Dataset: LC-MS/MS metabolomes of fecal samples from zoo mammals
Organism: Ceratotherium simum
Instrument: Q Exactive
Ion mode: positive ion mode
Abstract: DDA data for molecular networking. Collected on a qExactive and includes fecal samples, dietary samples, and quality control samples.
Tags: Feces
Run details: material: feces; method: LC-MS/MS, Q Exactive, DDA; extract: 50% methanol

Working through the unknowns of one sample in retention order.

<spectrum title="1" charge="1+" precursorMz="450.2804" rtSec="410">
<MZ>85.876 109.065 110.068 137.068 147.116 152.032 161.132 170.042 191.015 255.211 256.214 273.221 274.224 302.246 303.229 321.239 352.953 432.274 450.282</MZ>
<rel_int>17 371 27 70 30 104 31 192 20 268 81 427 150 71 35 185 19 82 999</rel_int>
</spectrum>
The ion is C23H41NNaO6+. A better scan would help confirm this. Confidence 0.95.
Annotated peaks: 450.282: C23H41NNaO6+ precursor | 321.239: C18H34NaO3+ loss of C5H7NO3 | 303.229: C18H32NaO2+ loss of C5H9NO4 | 302.246: C18H33NNaO+ loss of C5H8O5 | 273.221: C19H29O+ loss of C4H12NNaO5 | 170.042: C5H9NNaO4+ | 161.132: C12H17+ | 152.032: C5H7NNaO3+ | 147.116: C11H15+ | 109.065: C7H9O+

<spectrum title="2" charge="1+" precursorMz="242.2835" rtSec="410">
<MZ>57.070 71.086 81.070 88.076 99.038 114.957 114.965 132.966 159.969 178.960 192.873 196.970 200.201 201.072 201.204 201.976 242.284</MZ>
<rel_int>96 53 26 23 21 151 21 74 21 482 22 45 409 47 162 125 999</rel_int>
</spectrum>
The ion is C16H36N+. A better scan would help confirm this. Much of the strong signal is not assigned to this ion.

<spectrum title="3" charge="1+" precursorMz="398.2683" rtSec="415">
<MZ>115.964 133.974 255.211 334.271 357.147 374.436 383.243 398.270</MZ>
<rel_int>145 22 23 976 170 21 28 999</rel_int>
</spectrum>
Likely formula C20H41NO3S ([M+Na]+, ion C20H41NNaO3S+). Another ion of the same compound would help confirm this. Confidence 0.80.
Annotated peaks: 398.270: C20H41NNaO3S+ precursor | 334.271: C19H37NNaO2+ loss of CH4OS

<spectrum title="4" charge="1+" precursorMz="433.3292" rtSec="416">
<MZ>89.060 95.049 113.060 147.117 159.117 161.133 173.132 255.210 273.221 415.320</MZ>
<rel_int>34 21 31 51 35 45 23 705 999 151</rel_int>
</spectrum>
Tentatively Barbourgenin, CC1C2C(CC3C4CCC5CC(O)CCC5(C)C4CCC32C)OC12CCC(CO)CO2 or a related isomer (C27H44O4, [M+H]+). Confidence 0.51.
Annotated peaks: 415.320: C27H43O3+ loss of H2O | 273.221: C19H29O+ loss of C8H16O3 | 255.210: C19H27+ loss of C8H18O4 | 161.133: C12H17+ | 147.117: C11H15+
Structure candidates for C27H44O4 [M+H]+, most likely first: 0.05 Barbourgenin, CC1C2C(CC3C4CCC5CC(O)CCC5(C)C4CCC32C)OC12CCC(CO)CO2 | 0.05 CC1C2C(CC3C4CCC5CC(O)CCC5(C)C4CCC32C)OC12CCC(C)(O)CO2 | 0.04 CC1COC2(OC3CC4C5CCC6CC(O)CCC6(C)C5CCC4(C)C3C2C)C(O)C1 | 0.03 CC1COC(C2(O)OC3CC4C5CCC6CC(O)CCC6(C)C5CCC4(C)C3C2C)C1 | 0.83 something else

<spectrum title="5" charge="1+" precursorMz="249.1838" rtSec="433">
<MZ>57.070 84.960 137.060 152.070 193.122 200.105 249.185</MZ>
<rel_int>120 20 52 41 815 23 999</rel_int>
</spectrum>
[M+H]+ of C16H24O2, probably 3',5'-Bis(tert-butyl)-4'-hydroxyacetophenone, CC(=O)c1cc(C(C)(C)C)c(O)c(C(C)(C)C)c1. Confidence 0.76.
Annotated peaks: 249.185: C16H25O2+ precursor | 193.122: C12H17O2+ (*c1cc(C(C)=O)cc(C(C)(C)C)c1O) | 137.060: C8H9O2+ loss of C8H16 | 57.070: C4H9+ (*C(C)(C)C)
Structure candidates for C16H24O2 [M+H]+, most likely first: 0.76 3',5'-Bis(tert-butyl)-4'-hydroxyacetophenone, CC(=O)c1cc(C(C)(C)C)c(O)c(C(C)(C)C)c1 | 0.03 1-(3,5-ditert-butyl-2-hydroxyphenyl)ethanone, CC(=O)c1cc(C(C)(C)C)cc(C(C)(C)C)c1O | 0.03 7-tert-butyl-2,2,8-trimethyl-3,4-dihydrochromen-6-ol, Cc1c2c(cc(O)c1C(C)(C)C)CCC(C)(C)O2 | 0.18 something else

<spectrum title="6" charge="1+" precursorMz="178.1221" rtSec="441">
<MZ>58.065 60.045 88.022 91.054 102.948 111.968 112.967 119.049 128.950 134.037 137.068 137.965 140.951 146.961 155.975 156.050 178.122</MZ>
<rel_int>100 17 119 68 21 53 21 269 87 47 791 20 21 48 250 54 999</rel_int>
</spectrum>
Ion formula probably C11H16NO+.

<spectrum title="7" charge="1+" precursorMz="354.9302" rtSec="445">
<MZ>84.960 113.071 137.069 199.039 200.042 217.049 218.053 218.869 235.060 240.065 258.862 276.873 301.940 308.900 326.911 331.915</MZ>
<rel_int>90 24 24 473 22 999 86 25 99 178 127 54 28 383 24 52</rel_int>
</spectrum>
Reads as inorganic or metal-containing ion. A better scan would help confirm this. Confidence 0.76.

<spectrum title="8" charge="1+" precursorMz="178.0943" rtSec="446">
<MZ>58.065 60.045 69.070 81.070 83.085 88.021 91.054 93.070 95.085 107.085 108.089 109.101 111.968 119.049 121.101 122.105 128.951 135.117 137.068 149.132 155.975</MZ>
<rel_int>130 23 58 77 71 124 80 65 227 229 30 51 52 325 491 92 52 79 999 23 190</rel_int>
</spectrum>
Low-mass fragments fit 83.085 C6H11+, 81.070 C6H9+, 69.070 C5H9+, 58.065 C3H8N+. No formula scored well. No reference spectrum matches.

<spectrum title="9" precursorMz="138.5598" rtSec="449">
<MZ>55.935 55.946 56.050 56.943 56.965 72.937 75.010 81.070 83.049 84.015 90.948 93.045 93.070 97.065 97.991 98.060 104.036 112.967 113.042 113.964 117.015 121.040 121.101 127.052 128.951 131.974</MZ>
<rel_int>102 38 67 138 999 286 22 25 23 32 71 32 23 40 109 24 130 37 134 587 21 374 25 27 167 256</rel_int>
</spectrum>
Reads as inorganic or metal-containing ion. Confidence 0.80.

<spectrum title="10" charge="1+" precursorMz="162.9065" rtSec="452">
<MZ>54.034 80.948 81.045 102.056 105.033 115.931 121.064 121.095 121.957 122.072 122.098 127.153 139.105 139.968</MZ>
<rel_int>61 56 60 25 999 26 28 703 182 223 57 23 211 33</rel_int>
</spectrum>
No formula scored well. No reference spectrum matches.

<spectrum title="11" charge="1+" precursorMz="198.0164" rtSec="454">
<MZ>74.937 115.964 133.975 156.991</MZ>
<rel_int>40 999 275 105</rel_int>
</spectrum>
Reads as inorganic or metal-containing ion. Confidence 0.80.

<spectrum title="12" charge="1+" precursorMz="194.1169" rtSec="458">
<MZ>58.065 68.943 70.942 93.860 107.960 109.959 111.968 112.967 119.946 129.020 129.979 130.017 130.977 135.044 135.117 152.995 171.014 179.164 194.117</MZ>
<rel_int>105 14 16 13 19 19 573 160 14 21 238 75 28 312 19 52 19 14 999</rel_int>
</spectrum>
Ion formula probably C11H16NO2+.

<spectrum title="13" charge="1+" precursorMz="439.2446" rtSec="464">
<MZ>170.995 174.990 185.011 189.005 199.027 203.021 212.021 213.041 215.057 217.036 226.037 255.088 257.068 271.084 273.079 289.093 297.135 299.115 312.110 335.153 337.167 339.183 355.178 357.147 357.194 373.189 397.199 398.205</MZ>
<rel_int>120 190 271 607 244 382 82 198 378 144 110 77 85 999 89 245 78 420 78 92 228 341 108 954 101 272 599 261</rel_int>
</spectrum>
Ion formula probably C25H36NaO5+. Another ion of the same compound would help confirm this. Much of the strong signal is not assigned to this ion.

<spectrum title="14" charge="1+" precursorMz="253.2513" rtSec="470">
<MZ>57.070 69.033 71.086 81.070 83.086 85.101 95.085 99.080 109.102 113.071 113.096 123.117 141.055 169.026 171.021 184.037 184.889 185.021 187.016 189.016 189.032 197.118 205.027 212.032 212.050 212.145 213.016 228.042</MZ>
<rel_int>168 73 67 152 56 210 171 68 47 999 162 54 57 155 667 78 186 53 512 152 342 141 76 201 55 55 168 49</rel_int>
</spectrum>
The ion is C17H33O+. A better scan would help confirm this. Much of the strong signal is not assigned to this ion.

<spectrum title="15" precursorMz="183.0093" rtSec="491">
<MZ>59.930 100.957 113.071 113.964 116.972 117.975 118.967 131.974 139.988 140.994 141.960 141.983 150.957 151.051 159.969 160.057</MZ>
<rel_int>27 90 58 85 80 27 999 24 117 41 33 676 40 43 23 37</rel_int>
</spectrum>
Reads as inorganic or metal-containing ion. Confidence 0.80.

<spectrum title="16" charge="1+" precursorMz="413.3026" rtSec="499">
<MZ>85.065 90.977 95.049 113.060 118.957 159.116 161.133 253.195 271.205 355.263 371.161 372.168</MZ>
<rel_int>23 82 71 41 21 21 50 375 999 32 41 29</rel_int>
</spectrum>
Likely formula C27H40O3 ([M+H]+, ion C27H41O3+). Confidence 0.86.
Annotated peaks: 271.205: C19H27O+ loss of C8H14O2 | 253.195: C19H25+ loss of C8H16O3 | 161.133: C12H17+ | 113.060: C6H9O2+ | 95.049: C6H7O+

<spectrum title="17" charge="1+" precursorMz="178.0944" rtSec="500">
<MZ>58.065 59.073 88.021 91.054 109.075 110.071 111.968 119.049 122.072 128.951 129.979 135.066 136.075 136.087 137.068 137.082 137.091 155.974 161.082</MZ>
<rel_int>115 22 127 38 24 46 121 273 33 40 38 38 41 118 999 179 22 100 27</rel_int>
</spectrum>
Low-mass fragments fit 137.082 C6H9N4+, 136.087 C7H10N3+, 58.065 C3H8N+. No formula scored well. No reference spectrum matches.

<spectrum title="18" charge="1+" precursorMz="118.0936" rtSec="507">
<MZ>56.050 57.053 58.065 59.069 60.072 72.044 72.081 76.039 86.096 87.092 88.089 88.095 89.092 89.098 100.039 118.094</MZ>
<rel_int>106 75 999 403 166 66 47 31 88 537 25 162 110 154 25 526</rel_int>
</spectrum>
No formula scored well. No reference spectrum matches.

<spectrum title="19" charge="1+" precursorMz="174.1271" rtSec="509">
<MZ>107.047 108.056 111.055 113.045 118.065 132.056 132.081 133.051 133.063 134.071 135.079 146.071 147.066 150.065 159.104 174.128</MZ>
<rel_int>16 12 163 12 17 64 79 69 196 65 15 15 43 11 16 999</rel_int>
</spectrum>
Ion formula probably C12H16N+.
